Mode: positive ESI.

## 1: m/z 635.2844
MZ: 341.1807 | y: 100.00; MZ: 314.1701 | y: 56.40; MZ: 244.1290 | y: 53.27 | id: C10H18N3O4+; MZ: 217.1188 | y: 19.96; MZ: 342.1829 | y: 18.31; MZ: 245.1271 | y: 13.04; MZ: 267.1140 | y: 12.78; MZ: 328.1636 | y: 9.88; MZ: 315.1727 | y: 9.34; MZ: 195.1120 | y: 8.47 | id: C10H15N2O2+
Annotation: C29H43N6O8S+; most likely C29H42N6O8S as [M+H]+. No structure assigned. This scan alone may not settle the call. Eluted at 3.1 min.

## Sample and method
Source given for the study: environmental samples
Acquired on: maXis
Preparation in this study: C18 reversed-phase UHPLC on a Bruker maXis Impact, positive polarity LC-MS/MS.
Material: bacterial isolate
Setting: cave
Study: Cave Bacteria Metabolic Profiling
